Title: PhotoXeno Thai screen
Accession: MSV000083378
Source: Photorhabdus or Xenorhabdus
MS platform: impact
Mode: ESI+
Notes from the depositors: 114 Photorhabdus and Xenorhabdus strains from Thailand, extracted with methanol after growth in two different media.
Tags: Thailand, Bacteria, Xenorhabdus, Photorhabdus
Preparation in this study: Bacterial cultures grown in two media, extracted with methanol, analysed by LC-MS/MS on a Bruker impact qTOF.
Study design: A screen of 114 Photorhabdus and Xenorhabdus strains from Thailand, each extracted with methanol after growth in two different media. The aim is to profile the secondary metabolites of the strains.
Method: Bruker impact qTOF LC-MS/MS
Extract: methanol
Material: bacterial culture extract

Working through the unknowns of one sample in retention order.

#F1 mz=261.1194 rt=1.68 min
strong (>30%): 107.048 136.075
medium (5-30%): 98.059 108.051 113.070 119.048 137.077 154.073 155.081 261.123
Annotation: [M+H]+ of C14H16N2O3; probably cyclo(tyrosyl-prolyl), O=C1NC(Cc2ccc(O)cc2)C(=O)N2CCCC12 or a near isomer. Likely class: Carboxylic acids and derivatives. Confidence 0.86.
Peak formulas, by exact mass: 98.059 C5H8NO+; 107.048 C7H7O+; 113.070 C5H9N2O+; 119.048 C8H7O+; 136.075 C8H10NO+; 155.081 C7H11N2O2+; 261.123 precursor
Ranked candidates for C14H16N2O3 [M+H]+: cyclo(tyrosyl-prolyl), O=C1NC(Cc2ccc(O)cc2)C(=O)N2CCCC12, p=86%; O=C1NC2CCCN(C2=O)C1Cc1ccc(O)cc1, p=4%; something else, p=10%

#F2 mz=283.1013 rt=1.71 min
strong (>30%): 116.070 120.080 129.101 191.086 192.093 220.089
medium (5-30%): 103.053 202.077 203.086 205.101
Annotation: Ion formula C14H16N2NaO3+; adduct and structure open. Another ion of the same compound would help confirm this.

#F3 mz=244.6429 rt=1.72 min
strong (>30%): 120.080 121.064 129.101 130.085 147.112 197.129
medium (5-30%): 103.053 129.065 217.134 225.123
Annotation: No confident formula. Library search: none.

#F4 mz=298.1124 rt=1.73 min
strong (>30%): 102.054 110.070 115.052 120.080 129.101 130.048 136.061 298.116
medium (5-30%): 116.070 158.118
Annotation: Ion formula C11H16N5O5+; adduct and structure open. A better scan would help confirm this. Confidence 0.92.
Peak formulas, by exact mass: 102.054 C4H8NO2+; 110.070 C5H8N3+; 116.070 C5H10NO2+; 129.101 C6H13N2O+; 130.048 C5H8NO3+; 136.061 C5H6N5+; 158.118 C8H16NO2+; 298.116 precursor

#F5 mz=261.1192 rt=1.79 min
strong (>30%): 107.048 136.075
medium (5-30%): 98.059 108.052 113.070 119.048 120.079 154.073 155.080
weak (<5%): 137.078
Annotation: [M+H]+ of C14H16N2O3; probably cyclo(tyrosyl-prolyl), O=C1NC(Cc2ccc(O)cc2)C(=O)N2CCCC12 or a near isomer. Confidence 0.87.
Peak formulas, by exact mass: 98.059 C5H8NO+; 107.048 C7H7O+; 113.070 C5H9N2O+; 119.048 C8H7O+; 136.075 C8H10NO+; 155.080 C7H11N2O2+
Ranked candidates for C14H16N2O3 [M+H]+: cyclo(tyrosyl-prolyl), O=C1NC(Cc2ccc(O)cc2)C(=O)N2CCCC12, p=87%; O=C1NC2CCCN(C2=O)C1Cc1ccc(O)cc1, p=4%; something else, p=9%

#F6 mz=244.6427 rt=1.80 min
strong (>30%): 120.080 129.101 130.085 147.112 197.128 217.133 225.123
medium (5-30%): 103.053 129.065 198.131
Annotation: No confident formula. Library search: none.

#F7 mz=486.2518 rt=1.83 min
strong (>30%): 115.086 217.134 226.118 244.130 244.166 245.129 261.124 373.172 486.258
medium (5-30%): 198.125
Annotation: C21H36N5O8+; most likely C21H35N5O8 as [M+H]+. No structure assigned. A better scan would help confirm this. Confidence 0.93.
Peak formulas, by exact mass: 115.086 C5H11N2O+; 217.134 C13H17N2O+; 226.118 C10H16N3O3+; 486.258 precursor

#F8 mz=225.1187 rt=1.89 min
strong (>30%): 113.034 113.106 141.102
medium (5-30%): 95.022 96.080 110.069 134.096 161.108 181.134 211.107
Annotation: By mass alone: 113.106 C6H13N2+. No confident formula. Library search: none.

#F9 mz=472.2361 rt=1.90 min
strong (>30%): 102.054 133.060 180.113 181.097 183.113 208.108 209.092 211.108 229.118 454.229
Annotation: Tentative composition C20H34N5O8+. Confidence 0.72.
Peak formulas, by exact mass: 102.054 C4H8NO2+; 133.060 C4H9N2O3+; 180.113 C9H14N3O+; 181.097 C9H13N2O2+; 183.113 C9H15N2O2+; 211.108 C10H15N2O3+; 454.229 C20H32N5O7+
Ranked candidates for C20H33N5O8 [M+H]+: CC(C)C(NC(=O)C(CCC(=O)O)NC(=O)C1CCCN1C(=O)C(N)CCC(N)=O)C(=O)O (in silico), p=13%; CC(C)C(NC(=O)C(CCC(=O)O)NC(=O)C(CCC(N)=O)NC(=O)C1CCCN1)C(=O)O (in silico), p=3%; something else, p=84%

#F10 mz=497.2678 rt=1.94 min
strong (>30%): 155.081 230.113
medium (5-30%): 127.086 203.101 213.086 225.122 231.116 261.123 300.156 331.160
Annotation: Tentatively CCC(C)C(NC(=O)C1CCCN1C(=O)CN)C(=O)N1CCCC1C(=O)NC(CC(N)=O)C(=O)O or a related isomer (C22H36N6O7, [M+H]+). Confidence 0.52.
Peak formulas, by exact mass: 127.086 C6H11N2O+; 155.081 C7H11N2O2+; 225.122 C11H17N2O3+; 230.113 C9H16N3O4+
Ranked candidates for C22H36N6O7 [M+H]+: CCC(C)C(NC(=O)C1CCCN1C(=O)CN)C(=O)N1CCCC1C(=O)NC(CC(N)=O)C(=O)O, p=30%; CC(C)CC(NC(=O)C1CCCN1C(=O)CN)C(=O)N1CCCC1C(=O)NC(CC(N)=O)C(=O)O (in silico), p=10%; something else, p=60%

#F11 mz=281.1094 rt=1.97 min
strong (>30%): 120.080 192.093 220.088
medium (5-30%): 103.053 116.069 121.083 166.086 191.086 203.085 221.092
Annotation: C13H17N2O5+; most likely C13H16N2O5 as [M+H]+. No structure assigned. A better scan would help confirm this. Confidence 0.85.
Peak formulas, by exact mass: 103.053 C8H7+; 116.069 C5H10NO2+; 166.086 C9H12NO2+

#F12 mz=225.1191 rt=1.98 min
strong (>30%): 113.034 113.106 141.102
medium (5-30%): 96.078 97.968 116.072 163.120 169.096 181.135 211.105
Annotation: Tentative composition C11H17N2O3+. A better scan would help confirm this. Confidence 0.63.
Peak formulas, by exact mass: 96.078 C6H10N+; 113.034 C4H5N2O2+; 113.106 C6H13N2+; 116.072 C5H10NO2+; 141.102 C7H13N2O+; 169.096 C8H13N2O2+; 211.105 C10H15N2O3+

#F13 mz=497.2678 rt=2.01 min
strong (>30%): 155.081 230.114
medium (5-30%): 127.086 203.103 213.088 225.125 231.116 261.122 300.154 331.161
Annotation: Tentatively CCC(C)C(NC(=O)C1CCCN1C(=O)CN)C(=O)N1CCCC1C(=O)NC(CC(N)=O)C(=O)O or a related isomer (C22H36N6O7, [M+H]+). Confidence 0.52.
Peak formulas, by exact mass: 127.086 C6H11N2O+; 155.081 C7H11N2O2+; 261.122 C14H17N2O3+
Ranked candidates for C22H36N6O7 [M+H]+: CCC(C)C(NC(=O)C1CCCN1C(=O)CN)C(=O)N1CCCC1C(=O)NC(CC(N)=O)C(=O)O, p=30%; CC(C)CC(NC(=O)C1CCCN1C(=O)CN)C(=O)N1CCCC1C(=O)NC(CC(N)=O)C(=O)O (in silico), p=10%; something else, p=60%

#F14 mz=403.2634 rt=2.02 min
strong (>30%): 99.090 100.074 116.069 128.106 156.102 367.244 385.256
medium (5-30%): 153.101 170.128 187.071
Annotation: Precursor loses H2O to 385.256, 2 H2O to 367.244. By mass alone: 116.069 C5H10NO2+, 99.090 C5H11N2+. Candidate ion formulas, none certain: C17H35N6O5+ (score 0.32, explains 100%). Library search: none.

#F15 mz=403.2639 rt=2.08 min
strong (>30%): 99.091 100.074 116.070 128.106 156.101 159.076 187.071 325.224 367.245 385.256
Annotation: Precursor loses H2O to 385.256, 2 H2O to 367.245. By mass alone: 116.070 C5H10NO2+, 99.091 C5H11N2+. Candidate ion formulas, none certain: C17H35N6O5+ (score 0.27, explains 100%). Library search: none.

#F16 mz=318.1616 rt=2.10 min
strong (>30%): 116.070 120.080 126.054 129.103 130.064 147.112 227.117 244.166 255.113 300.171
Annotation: Tentative composition C13H24N3O6+. Confidence 0.52.
Peak formulas, by exact mass: 116.070 C5H10NO2+; 126.054 C6H8NO2+; 129.103 C6H13N2O+; 130.064 C9H8N+; 147.112 C6H15N2O2+; 244.166 C11H22N3O3+

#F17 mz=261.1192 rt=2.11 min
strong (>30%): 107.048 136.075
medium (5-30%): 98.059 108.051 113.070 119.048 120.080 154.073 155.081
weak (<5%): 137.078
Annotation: [M+H]+ of C14H16N2O3; probably cyclo(tyrosyl-prolyl), O=C1NC(Cc2ccc(O)cc2)C(=O)N2CCCC12 or a near isomer. Confidence 0.87.
Peak formulas, by exact mass: 98.059 C5H8NO+; 107.048 C7H7O+; 113.070 C5H9N2O+; 119.048 C8H7O+; 136.075 C8H10NO+; 155.081 C7H11N2O2+
Ranked candidates for C14H16N2O3 [M+H]+: cyclo(tyrosyl-prolyl), O=C1NC(Cc2ccc(O)cc2)C(=O)N2CCCC12, p=87%; O=C1NC2CCCN(C2=O)C1Cc1ccc(O)cc1, p=4%; something else, p=9%

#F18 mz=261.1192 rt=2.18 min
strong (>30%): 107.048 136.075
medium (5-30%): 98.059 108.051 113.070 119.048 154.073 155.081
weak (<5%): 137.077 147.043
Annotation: [M+H]+ of C14H16N2O3; probably cyclo(tyrosyl-prolyl), O=C1NC(Cc2ccc(O)cc2)C(=O)N2CCCC12 or a near isomer. Likely class: Carboxylic acids and derivatives. Confidence 0.87.
Peak formulas, by exact mass: 98.059 C5H8NO+; 107.048 C7H7O+; 113.070 C5H9N2O+; 119.048 C8H7O+; 136.075 C8H10NO+; 147.043 C9H7O2+; 155.081 C7H11N2O2+
Ranked candidates for C14H16N2O3 [M+H]+: cyclo(tyrosyl-prolyl), O=C1NC(Cc2ccc(O)cc2)C(=O)N2CCCC12, p=87%; O=C1NC2CCCN(C2=O)C1Cc1ccc(O)cc1, p=4%; something else, p=9%

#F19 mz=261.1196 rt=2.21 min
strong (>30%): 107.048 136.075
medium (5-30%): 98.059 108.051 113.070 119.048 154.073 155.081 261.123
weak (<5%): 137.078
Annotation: [M+H]+ of C14H16N2O3; probably cyclo(tyrosyl-prolyl), O=C1NC(Cc2ccc(O)cc2)C(=O)N2CCCC12 or a near isomer. Confidence 0.87.
Peak formulas, by exact mass: 98.059 C5H8NO+; 107.048 C7H7O+; 113.070 C5H9N2O+; 119.048 C8H7O+; 136.075 C8H10NO+; 155.081 C7H11N2O2+; 261.123 precursor
Ranked candidates for C14H16N2O3 [M+H]+: cyclo(tyrosyl-prolyl), O=C1NC(Cc2ccc(O)cc2)C(=O)N2CCCC12, p=87%; O=C1NC2CCCN(C2=O)C1Cc1ccc(O)cc1, p=4%; something else, p=9%

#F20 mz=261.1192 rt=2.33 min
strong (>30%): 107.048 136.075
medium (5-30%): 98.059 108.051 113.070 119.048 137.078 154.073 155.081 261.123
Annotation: [M+H]+ of C14H16N2O3; probably cyclo(tyrosyl-prolyl), O=C1NC(Cc2ccc(O)cc2)C(=O)N2CCCC12 or a near isomer. Likely class: Carboxylic acids and derivatives. Confidence 0.87.
Peak formulas, by exact mass: 98.059 C5H8NO+; 107.048 C7H7O+; 113.070 C5H9N2O+; 119.048 C8H7O+; 136.075 C8H10NO+; 155.081 C7H11N2O2+; 261.123 precursor
Ranked candidates for C14H16N2O3 [M+H]+: cyclo(tyrosyl-prolyl), O=C1NC(Cc2ccc(O)cc2)C(=O)N2CCCC12, p=87%; O=C1NC2CCCN(C2=O)C1Cc1ccc(O)cc1, p=4%; something else, p=9%

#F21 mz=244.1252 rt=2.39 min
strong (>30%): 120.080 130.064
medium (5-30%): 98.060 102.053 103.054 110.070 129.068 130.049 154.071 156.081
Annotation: By mass alone: 102.053 C4H8NO2+. No confident formula. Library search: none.

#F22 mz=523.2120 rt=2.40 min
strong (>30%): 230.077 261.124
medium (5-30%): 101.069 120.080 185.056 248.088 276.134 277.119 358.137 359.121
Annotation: C22H31N6O9+; most likely C22H30N6O9 as [M+H]+. No structure assigned. Confidence 0.82.
Peak formulas, by exact mass: 101.069 C4H9N2O+
Ranked candidates for C22H30N6O9 [M+H]+: NC(=O)CCC(NC(=O)C(CC(=O)O)NC(=O)C(N)CC(N)=O)C(=O)NC(Cc1ccccc1)C(=O)O (in silico), p=15%; something else, p=85%

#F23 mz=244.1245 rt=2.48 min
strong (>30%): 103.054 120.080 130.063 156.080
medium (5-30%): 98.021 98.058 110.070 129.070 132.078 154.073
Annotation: No confident formula. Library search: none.

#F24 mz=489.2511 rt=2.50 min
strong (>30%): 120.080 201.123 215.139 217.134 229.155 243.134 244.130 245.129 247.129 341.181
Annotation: Ion formula C21H37N4O9+; adduct and structure open. A better scan would help confirm this. Confidence 0.98.
Peak formulas, by exact mass: 201.123 C9H17N2O3+; 215.139 C10H19N2O3+; 217.134 C13H17N2O+

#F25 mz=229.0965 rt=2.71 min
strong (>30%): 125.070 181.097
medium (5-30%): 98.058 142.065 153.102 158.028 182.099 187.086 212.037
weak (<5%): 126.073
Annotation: C10H17N2O2S+; most likely C10H16N2O2S as [M+H]+. No structure assigned. A better scan would help confirm this. Confidence 0.74.
Peak formulas, by exact mass: 98.058 C5H8NO+; 125.070 C6H9N2O+; 142.065 C10H8N+; 153.102 C8H13N2O+; 158.028 C6H8NO2S+; 181.097 C9H13N2O2+
Ranked candidates for C10H16N2O2S [M+H]+: cyclo(methionylpropyl), CSCCC1NC(=O)C2CCCN2C1=O, p=38%; something else, p=62%

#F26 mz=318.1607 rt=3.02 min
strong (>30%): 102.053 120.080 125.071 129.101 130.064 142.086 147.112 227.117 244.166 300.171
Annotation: Tentative composition C13H24N3O6+. Confidence 0.60.
Peak formulas, by exact mass: 102.053 C4H8NO2+; 125.071 C6H9N2O+; 129.101 C6H13N2O+; 130.064 C9H8N+; 142.086 C7H12NO2+; 147.112 C6H15N2O2+; 244.166 C11H22N3O3+

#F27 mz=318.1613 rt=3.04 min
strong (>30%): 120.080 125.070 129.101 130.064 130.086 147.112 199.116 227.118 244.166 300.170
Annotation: Tentative composition C13H24N3O6+. Confidence 0.60.
Peak formulas, by exact mass: 125.070 C6H9N2O+; 129.101 C6H13N2O+; 130.064 C9H8N+; 130.086 C6H12NO2+; 147.112 C6H15N2O2+; 244.166 C11H22N3O3+

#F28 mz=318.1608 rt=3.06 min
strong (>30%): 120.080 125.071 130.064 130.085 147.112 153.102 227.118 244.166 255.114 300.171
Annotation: Tentative composition C13H24N3O6+. Confidence 0.52.
Peak formulas, by exact mass: 125.071 C6H9N2O+; 130.064 C9H8N+; 130.085 C6H12NO2+; 147.112 C6H15N2O2+; 153.102 C8H13N2O+; 244.166 C11H22N3O3+

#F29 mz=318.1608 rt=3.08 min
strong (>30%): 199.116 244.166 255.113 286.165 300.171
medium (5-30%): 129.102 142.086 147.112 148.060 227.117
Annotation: Tentative composition C13H24N3O6+. This spectrum alone may not be enough to confirm it.

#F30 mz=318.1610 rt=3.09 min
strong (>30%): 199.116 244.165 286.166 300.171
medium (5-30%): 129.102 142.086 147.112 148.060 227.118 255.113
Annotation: Tentative composition C13H24N3O6+. This spectrum alone may not be enough to confirm it. Confidence 0.70.
Peak formulas, by exact mass: 129.102 C6H13N2O+; 142.086 C7H12NO2+; 147.112 C6H15N2O2+; 148.060 C5H10NO4+; 244.165 C11H22N3O3+
